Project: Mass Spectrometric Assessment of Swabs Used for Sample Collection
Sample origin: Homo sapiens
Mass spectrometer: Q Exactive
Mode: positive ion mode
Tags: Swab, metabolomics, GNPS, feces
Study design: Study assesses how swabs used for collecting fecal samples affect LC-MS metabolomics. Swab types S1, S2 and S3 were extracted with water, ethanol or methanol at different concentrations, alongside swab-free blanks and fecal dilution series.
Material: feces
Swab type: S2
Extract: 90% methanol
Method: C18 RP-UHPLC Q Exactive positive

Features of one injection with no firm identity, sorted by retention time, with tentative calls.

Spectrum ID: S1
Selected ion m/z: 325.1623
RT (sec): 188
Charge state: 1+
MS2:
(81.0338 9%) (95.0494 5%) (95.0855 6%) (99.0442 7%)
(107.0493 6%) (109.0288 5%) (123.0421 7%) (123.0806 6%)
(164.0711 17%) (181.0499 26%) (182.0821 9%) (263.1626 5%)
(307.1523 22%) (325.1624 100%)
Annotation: Losses from the precursor: H2O to 307.1523. Low-mass fragments fit 123.0806 C8H11O+, 109.0288 C6H5O2+, 107.0493 C7H7O+, 99.0442 C5H7O2+, 95.0855 C7H11+, 95.0494 C6H7O+, 81.0338 C5H5O+.

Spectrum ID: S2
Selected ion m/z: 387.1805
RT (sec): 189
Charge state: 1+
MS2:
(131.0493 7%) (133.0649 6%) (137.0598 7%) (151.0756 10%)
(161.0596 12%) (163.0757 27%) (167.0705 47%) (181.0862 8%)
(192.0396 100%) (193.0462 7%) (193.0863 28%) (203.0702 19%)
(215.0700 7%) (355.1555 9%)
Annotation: Best ion formula, uncertain: C22H27O6+. Confidence 0.63.

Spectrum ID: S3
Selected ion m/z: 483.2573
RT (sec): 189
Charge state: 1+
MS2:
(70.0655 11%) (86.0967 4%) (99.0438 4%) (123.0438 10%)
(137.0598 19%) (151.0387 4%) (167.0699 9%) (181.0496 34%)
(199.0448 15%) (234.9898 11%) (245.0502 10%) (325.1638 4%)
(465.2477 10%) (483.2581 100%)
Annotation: Losses from the precursor: H2O to 465.2477. Low-mass fragments fit 86.0967 C5H12N+, 70.0655 C4H8N+.

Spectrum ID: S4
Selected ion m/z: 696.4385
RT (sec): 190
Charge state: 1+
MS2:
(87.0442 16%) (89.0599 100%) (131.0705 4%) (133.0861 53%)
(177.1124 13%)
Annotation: Likely HO-PEG15-OH, OCCOCCOCCOCCOCCOCCOCCOCCOCCOCCOCCOCCOCCOCCOCCO (C30H62O16, [M+NH4]+). Likely class: Organooxygen compounds. Confidence 0.74.
Structure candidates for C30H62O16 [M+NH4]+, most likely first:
- HO-PEG15-OH, OCCOCCOCCOCCOCCOCCOCCOCCOCCOCCOCCOCCOCCOCCOCCO (74%)
- other (26%)

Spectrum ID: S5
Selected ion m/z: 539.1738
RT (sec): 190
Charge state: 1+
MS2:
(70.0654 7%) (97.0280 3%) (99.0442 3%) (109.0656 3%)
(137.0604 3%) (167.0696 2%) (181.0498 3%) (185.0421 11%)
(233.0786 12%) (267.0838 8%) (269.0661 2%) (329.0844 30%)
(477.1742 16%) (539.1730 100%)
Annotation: Low-mass fragments fit 137.0604 C8H9O2+, 109.0656 C7H9O+, 99.0442 C5H7O2+, 70.0654 C4H8N+.

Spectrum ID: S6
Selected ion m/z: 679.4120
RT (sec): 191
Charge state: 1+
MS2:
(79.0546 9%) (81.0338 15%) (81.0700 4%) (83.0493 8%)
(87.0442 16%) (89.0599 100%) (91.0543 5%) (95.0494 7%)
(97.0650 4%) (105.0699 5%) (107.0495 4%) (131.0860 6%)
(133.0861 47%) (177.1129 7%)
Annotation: Tentatively HO-PEG15-OH, OCCOCCOCCOCCOCCOCCOCCOCCOCCOCCOCCOCCOCCOCCOCCO (C30H62O16, [M+H]+). Confidence 0.56.
Structure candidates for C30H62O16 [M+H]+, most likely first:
- HO-PEG15-OH, OCCOCCOCCOCCOCCOCCOCCOCCOCCOCCOCCOCCOCCOCCOCCO (56%)
- other (44%)

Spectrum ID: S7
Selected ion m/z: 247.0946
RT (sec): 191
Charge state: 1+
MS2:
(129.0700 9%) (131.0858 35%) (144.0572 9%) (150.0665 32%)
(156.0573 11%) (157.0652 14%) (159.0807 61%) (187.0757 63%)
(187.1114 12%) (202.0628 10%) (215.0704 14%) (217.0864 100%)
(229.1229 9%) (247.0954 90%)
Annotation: Ion C12H16NaO4+, likely [M+Na]+ of C12H16O4; structure open. This ion alone may not settle the call. Confidence 0.72.

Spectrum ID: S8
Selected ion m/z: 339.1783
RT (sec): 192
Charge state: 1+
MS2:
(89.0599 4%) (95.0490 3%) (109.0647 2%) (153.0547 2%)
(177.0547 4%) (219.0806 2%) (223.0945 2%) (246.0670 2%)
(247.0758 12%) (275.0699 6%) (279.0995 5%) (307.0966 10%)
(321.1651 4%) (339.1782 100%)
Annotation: Best ion formula, uncertain: C16H28NaO6+. This scan alone may not settle the call.

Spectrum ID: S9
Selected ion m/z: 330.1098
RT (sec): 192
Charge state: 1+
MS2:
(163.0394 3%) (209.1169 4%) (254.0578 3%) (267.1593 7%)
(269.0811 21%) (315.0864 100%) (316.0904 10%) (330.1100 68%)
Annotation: Likely metal adduct ion. Confidence 0.59.

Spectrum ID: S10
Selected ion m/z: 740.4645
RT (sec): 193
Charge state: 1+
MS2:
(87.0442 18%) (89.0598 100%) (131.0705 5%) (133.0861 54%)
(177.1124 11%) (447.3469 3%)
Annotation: Likely HO-PEG16-OH, OCCOCCOCCOCCOCCOCCOCCOCCOCCOCCOCCOCCOCCOCCOCCOCCO (C32H66O17, [M+NH4]+). Likely class: Organooxygen compounds. Confidence 0.84.
Structure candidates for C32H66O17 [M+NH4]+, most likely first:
- HO-PEG16-OH, OCCOCCOCCOCCOCCOCCOCCOCCOCCOCCOCCOCCOCCOCCOCCOCCO (84%)
- other (16%)

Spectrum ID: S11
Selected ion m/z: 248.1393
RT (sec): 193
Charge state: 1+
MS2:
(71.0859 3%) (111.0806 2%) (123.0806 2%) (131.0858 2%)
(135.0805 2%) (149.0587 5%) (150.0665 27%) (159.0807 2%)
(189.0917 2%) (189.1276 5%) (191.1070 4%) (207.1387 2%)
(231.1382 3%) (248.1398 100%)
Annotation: Tentatively 3,N4-4-Oxo-(2E)-nonenal-cytosine, CCCCCC(=O)Cc1cnc2cc[nH]c(=O)n12 (C13H17N3O2, [M+H]+). Confidence 0.50.
Structure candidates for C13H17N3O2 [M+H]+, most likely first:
- 3,N4-4-Oxo-(2E)-nonenal-cytosine, CCCCCC(=O)Cc1cnc2cc[nH]c(=O)n12 (50%)
- N-(2-oxo-1,3-dihydrobenzimidazol-5-yl)hexanamide, CCCCCC(=O)Nc1ccc2[nH]c(=O)[nH]c2c1 (5%)
- other (45%)

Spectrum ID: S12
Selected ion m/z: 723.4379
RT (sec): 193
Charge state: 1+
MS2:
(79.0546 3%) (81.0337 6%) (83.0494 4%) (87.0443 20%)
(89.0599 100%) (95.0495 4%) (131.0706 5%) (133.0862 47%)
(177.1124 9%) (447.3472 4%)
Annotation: Best ion formula, uncertain: C32H67O17+. This ion alone may not settle the call. Confidence 0.70.

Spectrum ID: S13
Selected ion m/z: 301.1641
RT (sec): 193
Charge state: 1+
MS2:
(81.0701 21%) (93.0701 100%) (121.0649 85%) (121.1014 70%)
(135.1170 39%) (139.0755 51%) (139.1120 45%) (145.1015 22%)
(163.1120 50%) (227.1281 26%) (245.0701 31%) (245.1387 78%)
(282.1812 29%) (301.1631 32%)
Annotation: Losses from the precursor: C6H10O5 to 139.1120, C6H12O6 to 121.1014. Best ion formula, uncertain: C15H25O6+. Confidence 0.77.

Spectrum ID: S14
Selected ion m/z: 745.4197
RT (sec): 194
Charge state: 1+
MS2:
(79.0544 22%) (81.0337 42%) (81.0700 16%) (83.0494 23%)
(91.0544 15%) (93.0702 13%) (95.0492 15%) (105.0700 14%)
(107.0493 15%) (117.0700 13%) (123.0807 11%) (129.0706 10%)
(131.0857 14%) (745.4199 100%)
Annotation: Likely HO-PEG16-OH, OCCOCCOCCOCCOCCOCCOCCOCCOCCOCCOCCOCCOCCOCCOCCOCCO (C32H66O17, [M+Na]+). Likely class: Organooxygen compounds. This ion alone may not settle the call. Confidence 0.78.

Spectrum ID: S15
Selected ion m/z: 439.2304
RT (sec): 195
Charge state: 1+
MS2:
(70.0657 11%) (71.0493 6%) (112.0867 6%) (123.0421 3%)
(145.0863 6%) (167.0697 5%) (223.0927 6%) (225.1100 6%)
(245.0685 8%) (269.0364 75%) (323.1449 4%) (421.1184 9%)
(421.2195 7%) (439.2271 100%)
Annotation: Low-mass fragments fit 145.0863 C7H13O3+, 112.0867 C5H10N3+, 71.0493 C4H7O+, 70.0657 C4H8N+.

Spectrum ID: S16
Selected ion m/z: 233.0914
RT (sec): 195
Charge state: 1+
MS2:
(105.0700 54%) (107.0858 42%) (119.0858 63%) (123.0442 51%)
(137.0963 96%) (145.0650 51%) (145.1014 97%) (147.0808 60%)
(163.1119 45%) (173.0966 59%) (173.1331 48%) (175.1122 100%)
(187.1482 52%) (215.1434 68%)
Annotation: Low-mass fragments fit 137.0963 C9H13O+, 123.0442 C7H7O2+, 119.0858 C9H11+, 107.0858 C8H11+, 105.0700 C8H9+.

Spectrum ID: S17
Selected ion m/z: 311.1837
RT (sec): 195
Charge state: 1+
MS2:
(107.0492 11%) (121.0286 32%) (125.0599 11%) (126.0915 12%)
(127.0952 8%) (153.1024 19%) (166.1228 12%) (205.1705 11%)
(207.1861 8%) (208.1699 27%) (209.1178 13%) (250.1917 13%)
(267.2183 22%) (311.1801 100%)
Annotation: Low-mass fragments fit 166.1228 C10H16NO+, 153.1024 C8H13N2O+, 126.0915 C7H12NO+, 125.0599 C7H9O2+, 107.0492 C7H7O+.

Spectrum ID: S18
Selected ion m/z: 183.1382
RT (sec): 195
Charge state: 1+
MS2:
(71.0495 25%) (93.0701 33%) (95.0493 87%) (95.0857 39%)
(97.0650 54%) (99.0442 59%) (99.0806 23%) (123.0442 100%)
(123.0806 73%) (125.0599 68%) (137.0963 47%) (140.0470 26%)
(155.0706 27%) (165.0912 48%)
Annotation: Losses from the precursor: C2H6O to 137.0963. Composition C11H19O2+; not identified further. Confidence 1.00.

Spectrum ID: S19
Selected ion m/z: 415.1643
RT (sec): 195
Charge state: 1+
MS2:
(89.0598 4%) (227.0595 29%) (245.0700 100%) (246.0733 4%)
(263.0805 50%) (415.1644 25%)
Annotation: Tentative formulas, best first: C17H27N4O6S+, score 0.23.

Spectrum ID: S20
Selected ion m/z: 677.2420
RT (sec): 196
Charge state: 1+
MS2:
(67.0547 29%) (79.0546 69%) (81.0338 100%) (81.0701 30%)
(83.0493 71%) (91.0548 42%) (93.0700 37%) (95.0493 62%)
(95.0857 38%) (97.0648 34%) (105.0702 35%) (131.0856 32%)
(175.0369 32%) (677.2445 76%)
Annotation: Ion C31H42NaO15+, likely [M+Na]+ of C31H42O15; structure open. Confidence 0.79.

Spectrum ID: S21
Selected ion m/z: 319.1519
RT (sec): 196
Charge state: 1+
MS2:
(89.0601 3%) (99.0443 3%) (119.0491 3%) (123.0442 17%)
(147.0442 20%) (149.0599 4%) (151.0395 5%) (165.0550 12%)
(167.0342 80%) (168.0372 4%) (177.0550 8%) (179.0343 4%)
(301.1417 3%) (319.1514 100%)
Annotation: Ion C16H24NaO5+, likely [M+Na]+ of C16H24O5; structure open. Confidence 0.85.

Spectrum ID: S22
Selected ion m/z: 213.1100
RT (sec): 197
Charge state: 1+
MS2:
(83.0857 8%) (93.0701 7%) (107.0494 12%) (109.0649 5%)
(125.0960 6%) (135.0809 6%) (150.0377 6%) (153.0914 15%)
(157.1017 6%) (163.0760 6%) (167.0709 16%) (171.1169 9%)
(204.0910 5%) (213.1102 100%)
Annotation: Likely inorganic or metal-containing ion. This scan alone may not settle the call. Confidence 0.78.

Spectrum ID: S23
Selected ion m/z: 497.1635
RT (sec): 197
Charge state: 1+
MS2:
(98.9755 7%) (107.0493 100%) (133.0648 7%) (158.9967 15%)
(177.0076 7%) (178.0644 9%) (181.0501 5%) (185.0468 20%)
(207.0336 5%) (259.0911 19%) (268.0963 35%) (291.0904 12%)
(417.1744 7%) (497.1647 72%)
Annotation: Best ion formula, uncertain: C21H30NaO12+. This scan alone may not settle the call.

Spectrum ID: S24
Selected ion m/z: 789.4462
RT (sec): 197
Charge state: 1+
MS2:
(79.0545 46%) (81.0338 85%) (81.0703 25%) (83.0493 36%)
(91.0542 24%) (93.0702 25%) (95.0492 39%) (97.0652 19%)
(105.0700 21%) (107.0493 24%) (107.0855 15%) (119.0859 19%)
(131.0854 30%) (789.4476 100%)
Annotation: Likely HO-PEG17-OH, OCCOCCOCCOCCOCCOCCOCCOCCOCCOCCOCCOCCOCCOCCOCCOCCOCCO (C34H70O18, [M+Na]+). This ion alone may not settle the call. Confidence 0.74.

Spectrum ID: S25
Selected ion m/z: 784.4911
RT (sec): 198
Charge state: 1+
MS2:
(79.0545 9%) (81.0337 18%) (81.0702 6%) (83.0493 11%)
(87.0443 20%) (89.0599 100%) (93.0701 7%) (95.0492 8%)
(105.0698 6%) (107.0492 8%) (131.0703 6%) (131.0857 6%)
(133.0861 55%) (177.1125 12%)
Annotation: Likely HO-PEG17-OH, OCCOCCOCCOCCOCCOCCOCCOCCOCCOCCOCCOCCOCCOCCOCCOCCOCCO (C34H70O18, [M+NH4]+). Likely class: Organooxygen compounds. This scan alone may not settle the call. Confidence 0.77.
Structure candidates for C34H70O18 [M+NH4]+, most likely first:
- HO-PEG17-OH, OCCOCCOCCOCCOCCOCCOCCOCCOCCOCCOCCOCCOCCOCCOCCOCCOCCO (77%)
- other (23%)

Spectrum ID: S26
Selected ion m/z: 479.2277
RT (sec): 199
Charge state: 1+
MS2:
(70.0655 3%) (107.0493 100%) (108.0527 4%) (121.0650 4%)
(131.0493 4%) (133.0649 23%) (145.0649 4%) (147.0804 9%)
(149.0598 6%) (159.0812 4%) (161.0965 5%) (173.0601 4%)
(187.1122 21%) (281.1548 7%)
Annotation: Tentatively OCC1OC(OC(CCc2ccc(O)cc2)CC(O)CCc2ccc(O)cc2)C(O)C(O)C1O or a related isomer (C25H34O9, [M+H]+). Confidence 0.51.
Structure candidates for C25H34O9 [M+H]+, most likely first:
- OCC1OC(OC(CCc2ccc(O)cc2)CC(O)CCc2ccc(O)cc2)C(O)C(O)C1O (19%)
- other (81%)

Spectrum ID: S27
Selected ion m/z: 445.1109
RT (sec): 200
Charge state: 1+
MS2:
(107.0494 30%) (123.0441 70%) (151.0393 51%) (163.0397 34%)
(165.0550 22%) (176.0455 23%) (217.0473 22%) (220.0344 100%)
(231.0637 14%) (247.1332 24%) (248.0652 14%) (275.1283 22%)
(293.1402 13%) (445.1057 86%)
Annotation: Low-mass fragments fit 123.0441 C7H7O2+, 107.0494 C7H7O+.

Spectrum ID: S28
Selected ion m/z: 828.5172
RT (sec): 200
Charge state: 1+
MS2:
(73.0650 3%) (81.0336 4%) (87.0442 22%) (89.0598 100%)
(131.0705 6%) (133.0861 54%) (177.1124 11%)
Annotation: Tentatively OCCOCCOCCOCCOCCOCCOCCOCCOCCOCCOCCOCCOCCOCCOCCOCCOCCOCCO (C36H74O19, [M+NH4]+). Likely class: Organooxygen compounds. Confidence 0.70.
Structure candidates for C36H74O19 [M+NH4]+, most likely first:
- OCCOCCOCCOCCOCCOCCOCCOCCOCCOCCOCCOCCOCCOCCOCCOCCOCCOCCO (70%)
- other (30%)

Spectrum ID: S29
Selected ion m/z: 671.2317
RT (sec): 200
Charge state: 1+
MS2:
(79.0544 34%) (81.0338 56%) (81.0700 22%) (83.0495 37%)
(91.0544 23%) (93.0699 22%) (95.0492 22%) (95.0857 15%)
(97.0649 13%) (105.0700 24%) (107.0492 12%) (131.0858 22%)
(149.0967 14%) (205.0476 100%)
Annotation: Low-mass fragments fit 105.0700 C8H9+, 95.0492 C6H7O+, 93.0699 C7H9+, 91.0544 C7H7+, 83.0495 C5H7O+, 81.0700 C6H9+, 81.0338 C5H5O+, 79.0544 C6H7+. Tentative formulas, best first: C27H44O17P+, score 0.50; C32H40NaO14+, score 0.11. Top candidate: [M+H]+ of C27H43O17P.
